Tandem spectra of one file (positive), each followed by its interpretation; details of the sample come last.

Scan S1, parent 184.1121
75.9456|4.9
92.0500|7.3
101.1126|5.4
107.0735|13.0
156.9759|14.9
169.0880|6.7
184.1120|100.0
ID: Likely formula C13H13N ([M+H]+, ion C13H14N+). It comes off at 31.6 min.

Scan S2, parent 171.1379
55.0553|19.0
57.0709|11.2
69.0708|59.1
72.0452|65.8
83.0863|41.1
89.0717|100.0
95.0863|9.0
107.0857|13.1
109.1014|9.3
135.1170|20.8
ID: Likely formula C10H18O2 ([M+H]+, ion C10H19O2+). It comes off at 32.1 min.

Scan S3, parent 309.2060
55.0551|17.4 <C4H7+>
67.0551|49.7 <C5H7+>
79.0551|29.7 <C6H7+>
81.0705|41.4 <C6H9+>
93.0704|24.3 <C7H9+>
95.0862|50.1 <C7H11+>
107.0858|29.8 <C8H11+>
109.1017|22.0 <C8H13+>
165.0911|97.4 <C10H13O2+>
291.1955|100.0
ID: The ion is C18H29O4+. It comes off at 32.2 min.

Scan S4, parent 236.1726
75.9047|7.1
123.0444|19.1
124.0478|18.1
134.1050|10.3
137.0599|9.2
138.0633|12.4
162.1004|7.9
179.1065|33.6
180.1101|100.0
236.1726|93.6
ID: The ion is C15H23O2+. The selected precursor is its M+1 isotope peak. It comes off at 32.2 min.

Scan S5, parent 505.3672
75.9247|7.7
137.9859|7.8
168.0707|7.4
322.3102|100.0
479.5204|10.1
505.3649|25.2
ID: Tentative composition C26H53N2O5S+. It comes off at 32.5 min.

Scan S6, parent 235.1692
57.0708|18.9 <C4H9+ (*C(C)(C)C)>
75.9410|2.0
92.0128|2.3
95.0860|2.6 <C7H11+>
119.0857|2.1 <C9H11+>
133.1009|2.1 <C10H13+>
135.1166|2.2 <C10H15+>
179.1066|21.4 <C11H15O2+ (*c1cc(C=O)cc(C(C)(C)C)c1O)>
217.1948|4.5
235.1691|100.0 <precursor>
ID: [M+H]+ of C15H22O2, probably 3,5-Ditert-butyl-4-hydroxybenzaldehyde, CC(C)(C)c1cc(C=O)cc(C(C)(C)C)c1O. It comes off at 33.2 min.
Candidates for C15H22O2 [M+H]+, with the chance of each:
  3,5-Ditert-butyl-4-hydroxybenzaldehyde, CC(C)(C)c1cc(C=O)cc(C(C)(C)C)c1O: 0.81
  3,5-Di-tert-butylsalicylaldehyde, CC(C)(C)c1cc(C=O)c(O)c(C(C)(C)C)c1: 0.06
  something else: 0.13

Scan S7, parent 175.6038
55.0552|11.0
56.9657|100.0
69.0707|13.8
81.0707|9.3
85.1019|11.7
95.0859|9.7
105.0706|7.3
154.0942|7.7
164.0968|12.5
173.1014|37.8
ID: Unknown. It comes off at 33.5 min.

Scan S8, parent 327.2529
57.0709|100.0 <C4H9+>
67.0552|8.2 <C5H7+>
71.0864|7.0 <C5H11+>
87.9435|5.0
92.0126|6.0
109.1015|12.6 <C8H13+>
127.1118|39.9 <C8H15O+>
160.0622|5.3
296.2945|84.5
327.2542|39.2 <precursor>
ID: Tentative composition C19H35O4+. It comes off at 33.8 min.

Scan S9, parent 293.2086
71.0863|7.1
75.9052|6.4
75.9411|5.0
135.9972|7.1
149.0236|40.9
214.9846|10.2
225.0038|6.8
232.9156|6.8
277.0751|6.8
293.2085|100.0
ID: The ion is C16H30NaO3+. Another ion of the same compound would help confirm this. It comes off at 33.9 min.

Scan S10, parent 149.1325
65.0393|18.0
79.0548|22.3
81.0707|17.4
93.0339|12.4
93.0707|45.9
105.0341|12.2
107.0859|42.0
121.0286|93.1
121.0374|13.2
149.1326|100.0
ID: Tentative composition C11H17+. Possibly formed in the source. It comes off at 34.0 min.

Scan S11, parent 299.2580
55.0552|42.3 <C4H7+>
69.0708|100.0 <C5H9+>
81.0706|45.6 <C6H9+>
83.0863|84.3 <C6H11+>
95.0861|49.9 <C7H11+>
97.1017|77.2 <C7H13+>
109.1016|32.8 <C8H13+>
111.1173|36.5 <C8H15+>
245.2262|42.7
263.2368|53.2
ID: Likely formula C18H34O3 ([M+H]+, ion C18H35O3+). It comes off at 34.0 min.
Candidates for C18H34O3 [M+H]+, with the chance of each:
  FA 18:1+1O, CCCCCCCCC1OC1CCCCCCCC(=O)O: 0.30
  10-Oxooctadecanoic acid, CCCCCCCCC(=O)CCCCCCCCC(=O)O: 0.05
  12-Oxooctadecanoic acid, CCCCCCC(=O)CCCCCCCCCCC(=O)O: 0.04
  something else: 0.61

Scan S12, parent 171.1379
55.0551|21.9 <C4H7+>
69.0707|90.8 <C5H9+>
72.0452|95.6
83.0862|37.8 <C6H11+>
89.0715|100.0
93.0704|19.5 <C7H9+>
97.0654|19.6 <C6H9O+>
107.0860|19.6 <C8H11+>
135.1168|38.5 <C10H15+>
153.1278|39.6 <C10H17O+>
ID: Likely formula C10H18O2 ([M+H]+, ion C10H19O2+). It comes off at 34.1 min.
Candidates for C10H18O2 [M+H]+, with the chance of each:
  3-hexenyl butyrate, CCC=CCCOC(=O)CCC: 0.24
  delta-Decalactone, CCCCCC1CCCC(=O)O1: 0.10
  Citronellic acid, CC(C)=CCCC(C)CC(=O)O: 0.06
  3Z-Hexenyl isobutyrate, CCC=CCCOC(=O)C(C)C: 0.04
  something else: 0.56

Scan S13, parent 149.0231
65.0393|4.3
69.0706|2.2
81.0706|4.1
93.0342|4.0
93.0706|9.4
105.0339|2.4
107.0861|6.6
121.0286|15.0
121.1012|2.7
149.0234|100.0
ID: The ion is C8H5O3+. Possibly formed in the source. It comes off at 34.3 min.

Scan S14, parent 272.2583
57.0708|11.5 <C4H9+>
62.0609|100.0 <C2H8NO+>
71.0863|11.1 <C5H11+>
81.0709|3.4
85.1021|2.8
95.0861|6.5 <C7H11+>
109.1015|3.5
254.2488|3.3
255.2316|13.5
272.2582|28.4 <precursor>
ID: [M+H]+ of C16H33NO2; probably Myristoyl Ethanolamide, CCCCCCCCCCCCCC(=O)NCCO or a near isomer. Class: Organonitrogen compounds. It comes off at 34.8 min.
Candidates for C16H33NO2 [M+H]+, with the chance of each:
  Myristoyl Ethanolamide, CCCCCCCCCCCCCC(=O)NCCO: 0.76
  something else: 0.24

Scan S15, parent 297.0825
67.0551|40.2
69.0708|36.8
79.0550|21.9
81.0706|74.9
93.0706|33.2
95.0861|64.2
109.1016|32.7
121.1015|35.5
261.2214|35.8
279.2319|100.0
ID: Fragments with one fitting formula: 95.0861 C7H11+, 93.0706 C7H9+, 81.0706 C6H9+, 79.0550 C6H7+. It comes off at 35.2 min.

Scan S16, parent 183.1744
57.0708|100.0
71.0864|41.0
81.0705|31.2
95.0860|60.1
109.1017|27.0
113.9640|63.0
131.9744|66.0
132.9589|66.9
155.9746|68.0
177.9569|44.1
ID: [M+H-H2O]+ of C12H24O2; a weak lead is Dodecanoic acid, CCCCCCCCCCCC(=O)O or something close to it. Some main peaks are unassigned, so the spectrum may be mixed. It comes off at 35.4 min.

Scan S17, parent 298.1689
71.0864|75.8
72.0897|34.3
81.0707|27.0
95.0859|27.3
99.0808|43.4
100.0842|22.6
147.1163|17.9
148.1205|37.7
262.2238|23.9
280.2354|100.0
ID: Fragments with one fitting formula: 99.0808 C6H11O+, 95.0859 C7H11+, 81.0707 C6H9+. It comes off at 35.5 min.

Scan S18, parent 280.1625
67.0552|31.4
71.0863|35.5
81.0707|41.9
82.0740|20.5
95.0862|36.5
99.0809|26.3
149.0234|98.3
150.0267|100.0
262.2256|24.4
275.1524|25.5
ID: Likely formula C16H22O4 ([M+H]+, ion C16H23O4+). The selected precursor is its M+1 isotope peak. It comes off at 35.5 min.

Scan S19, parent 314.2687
67.0550|25.4 <C5H7+>
69.0707|19.0 <C5H9+>
81.0707|31.6 <C6H9+>
86.0970|16.5
91.0546|14.3 <C7H7+>
95.0863|35.2 <C7H11+>
121.1014|26.2 <C9H13+>
123.1169|14.8 <C9H15+>
139.1119|19.9 <C9H15O+>
279.2316|100.0
ID: Likely formula C18H32O3 ([M+NH4]+, ion C18H36NO3+). It comes off at 35.6 min.

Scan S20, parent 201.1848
55.0552|20.4 <C4H7+>
57.0708|100.0 <C4H9+>
69.0706|15.7 <C5H9+>
71.0863|42.1 <C5H11+>
83.0863|13.2 <C6H11+>
89.0604|37.8
95.0862|13.5 <C7H11+>
103.0759|31.4 <C5H11O2+>
117.0909|9.2 <C6H13O2+>
201.1855|23.4 <precursor>
ID: [M+H]+ of C12H24O2; a weak lead is Dodecanoic acid, CCCCCCCCCCCC(=O)O or something close to it. Class: Fatty Acyls. It comes off at 35.6 min.
Candidates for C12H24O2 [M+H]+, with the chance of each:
  Dodecanoic acid, CCCCCCCCCCCC(=O)O: 0.62
  something else: 0.38

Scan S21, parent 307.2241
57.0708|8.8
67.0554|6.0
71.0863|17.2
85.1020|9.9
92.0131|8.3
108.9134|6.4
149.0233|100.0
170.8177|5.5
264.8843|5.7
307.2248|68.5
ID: Fragments with one fitting formula: 85.1020 C6H13+, 71.0863 C5H11+. It comes off at 35.8 min.

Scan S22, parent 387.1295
109.0527|7.7
122.0602|8.4 <C7H8NO+>
124.0757|7.8 <C7H10NO+>
151.0504|17.3 <C7H7N2O2+>
153.0291|9.3 <C6H5N2O3+>
166.0610|31.0 <C7H8N3O2+>
167.0450|21.3 <C7H7N2O3+>
168.0529|100.0 <C7H8N2O3+•>
169.0612|12.5 <C7H9N2O3+>
282.0724|6.9 <C11H12N3O6+>
ID: [M+H]+ of C18H18N4O6; a weak lead is COc1ccc(N=NC(C(C)=O)C(=O)Nc2ccccc2OC)c([N+](=O)[O-])c1 or something close to it. It comes off at 36.0 min.
Candidates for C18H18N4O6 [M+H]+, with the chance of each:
  COc1ccc(N=NC(C(C)=O)C(=O)Nc2ccccc2OC)c([N+](=O)[O-])c1: 0.33
  COc1cc([N+](=O)[O-])ccc1N=NC(C(C)=O)C(=O)Nc1ccccc1OC: 0.23
  something else: 0.44

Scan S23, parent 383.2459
57.0709|30.4 <C4H9+>
71.0863|17.0 <C5H11+>
75.9027|6.2
85.1017|5.2 <C6H13+>
89.0602|49.6 <C4H9O2+>
107.0707|100.0 <C4H11O3+>
127.8717|5.6
204.1298|6.0
217.0420|5.8
ID: [M+H]+ of C18H38O6S; a weak lead is 2-(2-tetradecoxyethoxy)ethyl hydrogen sulfate, CCCCCCCCCCCCCCOCCOCCOS(=O)(=O)O or something close to it. Class: Organic sulfuric acids and derivatives. It comes off at 36.0 min.
Candidates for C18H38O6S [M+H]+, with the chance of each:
  2-(2-tetradecoxyethoxy)ethyl hydrogen sulfate, CCCCCCCCCCCCCCOCCOCCOS(=O)(=O)O: 0.65
  something else: 0.35

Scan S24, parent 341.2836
81.0706|13.0 <C6H9+>
85.0653|12.6 <C5H9O+>
95.0861|27.6 <C7H11+>
109.1016|14.4 <C8H13+>
135.1172|17.3 <C10H15+>
187.1484|12.3 <C14H19+>
213.1641|21.8 <C16H21+>
227.1792|15.4
323.2729|86.7
341.2845|100.0 <precursor>
ID: The ion is C24H37O+. Class: Steroids and steroid derivatives. It comes off at 36.1 min.
Candidates, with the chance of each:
  CC(CCC=O)C1CCC2C3CCC4CC(O)CCC4(C)C3=CCC12C as [M+H-H2O]+: 0.04
  CC(=O)CCCC1CCC2C3CC=C4CC(O)CCC4(C)C3CCC12C as [M+H-H2O]+: 0.03
  Lithocholic acid, CC(CCC(=O)O)C1CCC2C3CCC4CC(O)CCC4(C)C3CCC12C as [M+H-2H2O]+: 0.03
  something else: 0.90

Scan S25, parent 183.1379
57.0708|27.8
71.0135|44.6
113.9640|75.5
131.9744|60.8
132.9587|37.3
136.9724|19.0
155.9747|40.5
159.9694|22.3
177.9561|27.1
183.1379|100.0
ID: Tentative composition C11H19O2+. The call may need more than this one scan. Some main peaks are unassigned, so the spectrum may be mixed. It comes off at 36.1 min.

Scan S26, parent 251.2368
55.0552|20.5 <C4H7+>
57.0344|26.9 <C3H5O+>
57.0708|25.7 <C4H9+>
67.0551|40.8 <C5H7+>
69.0708|38.4 <C5H9+>
81.0707|44.3 <C6H9+>
95.0860|74.0 <C7H11+>
109.1016|47.8 <C8H13+>
169.1588|77.5 <C11H21O+>
251.2367|100.0 <precursor>
ID: Likely formula C17H30O ([M+H]+, ion C17H31O+). Class: Organooxygen compounds. It comes off at 36.1 min.
Candidates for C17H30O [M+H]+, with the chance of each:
  CCCCCCCCC(=O)C=CC1CCCCC1 (in silico): 0.11
  something else: 0.89

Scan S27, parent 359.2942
81.0706|50.1 <C6H9+>
93.0704|22.5 <C7H9+>
95.0861|57.9 <C7H11+>
107.0859|32.6 <C8H11+>
109.1016|39.0 <C8H13+>
121.1014|40.4 <C9H13+>
135.1168|59.8 <C10H15+>
149.1325|43.1 <C11H17+>
163.1479|21.9 <C12H19+>
359.2941|100.0 <precursor>
ID: [M+H-H2O]+ of C24H40O3; probably Lithocholic acid, CC(CCC(=O)O)C1CCC2C3CCC4CC(O)CCC4(C)C3CCC12C or a near isomer. Class: Steroids and steroid derivatives. It comes off at 36.2 min.
Candidates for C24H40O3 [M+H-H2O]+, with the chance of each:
  Lithocholic acid, CC(CCC(=O)O)C1CCC2C3CCC4CC(O)CCC4(C)C3CCC12C: 0.47
  CC(CCC(=O)O)C1CCC2C3CCC4CCCC(O)C4(C)C3CCC12C: 0.04
  7alpha-Hydroxy-5beta-cholan-24-oic Acid, CC(CCC(=O)O)C1CCC2C3C(O)CC4CCCCC4(C)C3CCC12C: 0.03
  something else: 0.46

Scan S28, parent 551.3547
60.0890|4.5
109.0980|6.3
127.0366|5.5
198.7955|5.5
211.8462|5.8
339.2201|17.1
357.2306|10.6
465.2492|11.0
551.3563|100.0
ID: Tentative composition C29H52NaO8+. Another ion of the same compound would help confirm this. It comes off at 36.7 min.

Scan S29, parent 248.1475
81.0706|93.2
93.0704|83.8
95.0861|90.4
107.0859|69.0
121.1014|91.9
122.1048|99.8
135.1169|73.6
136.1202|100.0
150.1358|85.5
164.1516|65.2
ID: Fragments with one fitting formula: 135.1169 C10H15+, 121.1014 C9H13+, 107.0859 C8H11+, 95.0861 C7H11+, 93.0704 C7H9+, 81.0706 C6H9+. It comes off at 36.7 min.

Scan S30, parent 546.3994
57.0709|25.6 <C4H9+>
71.0864|44.8 <C5H11+>
85.1019|28.7 <C6H13+>
89.0603|100.0
121.0652|38.0 <C8H9O+>
133.0861|58.1
247.2050|28.2
291.2317|33.0
529.3732|67.4
546.4008|52.0 <precursor>
ID: [M+NH4]+ of C29H52O8; best candidate, uncertain: CCCCCCCCCc1ccc(OCCOCCOCCOCCOCCOCCOCCO)cc1. Class: Phenol ethers. It comes off at 36.8 min.
Candidates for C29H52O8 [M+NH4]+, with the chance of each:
  CCCCCCCCCc1ccc(OCCOCCOCCOCCOCCOCCOCCO)cc1: 0.56
  CCCCCCC(C)(C)c1ccc(OCCOCCOCCOCCOCCOCCOCCO)cc1: 0.09
  CCC(C)CCC(CC)c1ccc(OCCOCCOCCOCCOCCOCCOCCO)cc1: 0.04
  something else: 0.31

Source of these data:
Instrument: Q Exactive
Sample metadata: material: sewage sludge; method: iterative inclusion list acquisition
Dataset: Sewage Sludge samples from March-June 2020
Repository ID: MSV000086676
